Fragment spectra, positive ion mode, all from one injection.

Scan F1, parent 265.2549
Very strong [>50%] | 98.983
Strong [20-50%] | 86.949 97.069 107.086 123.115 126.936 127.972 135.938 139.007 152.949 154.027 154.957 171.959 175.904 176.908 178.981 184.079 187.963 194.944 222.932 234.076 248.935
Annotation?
Ion formula probably C18H33O+. Another ion of the same compound would help confirm this. Much of the strong signal is not assigned to this ion. Elutes at 6.9 min.

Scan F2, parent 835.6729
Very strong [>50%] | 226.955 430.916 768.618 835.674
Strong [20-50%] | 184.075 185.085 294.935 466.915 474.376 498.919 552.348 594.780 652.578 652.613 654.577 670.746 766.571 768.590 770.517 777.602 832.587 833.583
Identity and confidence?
Ion formula probably C47H93N2NaO6P+. Another ion of the same compound would help confirm this. Elutes at 9.3 min.

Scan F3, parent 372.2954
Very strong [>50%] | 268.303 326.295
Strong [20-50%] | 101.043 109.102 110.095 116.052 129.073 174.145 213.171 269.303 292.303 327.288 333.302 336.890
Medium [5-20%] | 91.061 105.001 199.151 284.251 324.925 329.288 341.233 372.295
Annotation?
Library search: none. No confident formula. Mass differences fit HNCO to 329.288. Elutes at 7.9 min.

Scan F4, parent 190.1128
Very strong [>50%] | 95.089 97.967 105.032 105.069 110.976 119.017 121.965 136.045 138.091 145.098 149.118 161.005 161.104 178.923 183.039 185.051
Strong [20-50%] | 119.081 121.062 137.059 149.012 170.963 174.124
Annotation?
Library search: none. No confident formula. Elutes at 7.8 min.

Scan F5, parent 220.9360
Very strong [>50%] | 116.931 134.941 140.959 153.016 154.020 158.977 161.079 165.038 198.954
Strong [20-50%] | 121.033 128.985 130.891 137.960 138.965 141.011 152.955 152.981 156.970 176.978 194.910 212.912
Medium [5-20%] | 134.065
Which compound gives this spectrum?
Likely inorganic or metal-containing ion. Elutes at 7.5 min.

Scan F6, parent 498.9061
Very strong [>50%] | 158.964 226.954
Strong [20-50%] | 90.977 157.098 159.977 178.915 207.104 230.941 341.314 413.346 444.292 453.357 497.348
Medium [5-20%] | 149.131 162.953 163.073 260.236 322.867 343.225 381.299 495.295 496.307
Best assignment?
Likely inorganic or metal-containing ion. A better scan would help confirm this. Elutes at 9.3 min.

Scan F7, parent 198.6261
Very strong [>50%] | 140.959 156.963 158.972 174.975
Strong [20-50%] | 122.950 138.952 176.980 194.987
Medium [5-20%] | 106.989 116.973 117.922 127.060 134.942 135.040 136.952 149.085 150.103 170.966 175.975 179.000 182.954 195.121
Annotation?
Likely inorganic or metal-containing ion. Elutes at 7.2 min.

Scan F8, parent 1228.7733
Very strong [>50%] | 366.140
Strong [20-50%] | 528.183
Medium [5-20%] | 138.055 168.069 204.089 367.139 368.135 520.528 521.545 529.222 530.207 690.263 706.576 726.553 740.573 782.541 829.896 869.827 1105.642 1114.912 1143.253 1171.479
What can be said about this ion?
Ion formula probably C60H111N2O23+. The selected precursor is its M+1 isotope peak. Elutes at 8.8 min.

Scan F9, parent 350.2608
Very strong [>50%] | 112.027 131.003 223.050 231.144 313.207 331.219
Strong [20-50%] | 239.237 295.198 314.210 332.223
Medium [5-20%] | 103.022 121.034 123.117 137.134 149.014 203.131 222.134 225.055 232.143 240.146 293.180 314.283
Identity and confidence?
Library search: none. No confident formula. Mass differences fit HCl to 314.283. Elutes at 7.6 min.

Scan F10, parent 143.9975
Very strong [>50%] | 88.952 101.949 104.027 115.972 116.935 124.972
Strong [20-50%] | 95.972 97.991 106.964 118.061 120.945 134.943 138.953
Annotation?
Likely inorganic or metal-containing ion. Elutes at 6.6 min.

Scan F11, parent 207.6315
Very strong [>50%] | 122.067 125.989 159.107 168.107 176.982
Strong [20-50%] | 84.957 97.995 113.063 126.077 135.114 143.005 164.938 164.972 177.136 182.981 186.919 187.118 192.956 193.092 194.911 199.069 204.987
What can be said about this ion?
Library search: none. No confident formula. Elutes at 7.2 min.

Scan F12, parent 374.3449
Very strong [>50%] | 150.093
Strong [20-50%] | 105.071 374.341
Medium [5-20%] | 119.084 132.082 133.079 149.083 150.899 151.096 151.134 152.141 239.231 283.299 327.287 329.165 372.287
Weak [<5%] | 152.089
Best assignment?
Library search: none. No confident formula. Elutes at 9.3 min.

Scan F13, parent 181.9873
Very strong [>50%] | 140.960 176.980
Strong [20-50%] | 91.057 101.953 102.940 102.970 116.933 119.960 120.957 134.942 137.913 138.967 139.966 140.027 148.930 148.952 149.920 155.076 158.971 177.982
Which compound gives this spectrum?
Likely inorganic or metal-containing ion. Elutes at 6.7 min.

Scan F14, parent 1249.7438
Very strong [>50%] | 1249.762
Strong [20-50%] | 366.138 550.852 703.595 725.534 726.543 727.573 728.583 766.605 [C41H84NO11+] 768.905 790.560 808.609 [C48H83NNaO7+] 875.654 991.807 1042.755 1102.130 1120.801 1140.556 1143.374 1155.824 1174.164 1186.719 [C59H105NNaO21+]
Annotation?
Ion formula probably C60H110N2NaO23+. Another ion of the same compound would help confirm this. Elutes at 8.7 min.

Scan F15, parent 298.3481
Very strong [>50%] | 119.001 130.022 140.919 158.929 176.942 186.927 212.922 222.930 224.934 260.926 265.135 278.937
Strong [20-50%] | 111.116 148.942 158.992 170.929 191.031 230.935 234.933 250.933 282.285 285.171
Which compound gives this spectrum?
Ion formula probably C20H44N+. A better scan would help confirm this. Much of the strong signal is not assigned to this ion. Elutes at 7.2 min.

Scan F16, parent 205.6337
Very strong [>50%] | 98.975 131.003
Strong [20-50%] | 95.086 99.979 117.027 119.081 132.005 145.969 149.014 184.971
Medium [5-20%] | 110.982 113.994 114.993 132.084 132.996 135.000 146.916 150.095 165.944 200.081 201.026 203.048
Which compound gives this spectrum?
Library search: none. No confident formula. Elutes at 7.7 min.

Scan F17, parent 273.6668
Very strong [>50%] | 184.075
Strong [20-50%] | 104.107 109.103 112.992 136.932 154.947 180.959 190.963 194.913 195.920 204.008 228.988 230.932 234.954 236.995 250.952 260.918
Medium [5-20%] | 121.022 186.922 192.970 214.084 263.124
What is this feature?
Likely inorganic or metal-containing ion. Elutes at 6.6 min.

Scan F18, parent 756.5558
Very strong [>50%] | 184.074 [C5H15NO4P+]
Medium [5-20%] | 124.997 146.981 164.007 370.197 419.226 478.340 553.253 573.494 614.572 [C37H76NO5+] 671.751 756.562 [precursor]
Weak [<5%] | 142.027 [C2H9NO4P+] 339.300 365.304 429.273 508.537 553.532 605.761 615.577 [C41H75O3+] 694.524 [C40H73NO6P+] 697.495
Identity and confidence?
Tentatively the lipid PC 34:3 (C42H78NO8P, [M+H]+). Elutes at 7.9 min.

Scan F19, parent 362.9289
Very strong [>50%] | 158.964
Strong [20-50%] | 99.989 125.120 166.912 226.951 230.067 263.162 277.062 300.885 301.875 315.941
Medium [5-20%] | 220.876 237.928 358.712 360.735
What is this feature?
Likely inorganic or metal-containing ion. Elutes at 8.8 min.

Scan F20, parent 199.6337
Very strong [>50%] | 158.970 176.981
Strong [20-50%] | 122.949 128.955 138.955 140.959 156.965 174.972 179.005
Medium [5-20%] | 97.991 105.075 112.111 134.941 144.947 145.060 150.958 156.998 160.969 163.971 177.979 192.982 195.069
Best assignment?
Likely inorganic or metal-containing ion. Elutes at 6.9 min.

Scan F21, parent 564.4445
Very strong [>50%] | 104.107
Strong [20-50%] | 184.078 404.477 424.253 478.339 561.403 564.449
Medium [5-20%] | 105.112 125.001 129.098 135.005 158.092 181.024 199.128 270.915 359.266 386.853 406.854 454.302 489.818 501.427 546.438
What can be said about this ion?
Ion formula probably C30H63NO6P+. Much of the strong signal is not assigned to this ion. Elutes at 8.0 min.

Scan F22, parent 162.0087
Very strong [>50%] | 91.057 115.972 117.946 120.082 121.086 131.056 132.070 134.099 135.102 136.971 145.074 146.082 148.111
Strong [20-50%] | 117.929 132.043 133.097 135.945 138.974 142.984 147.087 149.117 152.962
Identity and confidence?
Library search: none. No confident formula. Elutes at 7.4 min.

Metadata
Organism: Homo sapiens
Acquired on: maXis
Preparation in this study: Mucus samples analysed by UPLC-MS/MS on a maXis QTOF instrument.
Material: sinus mucus
Title: CF sinusitis samples
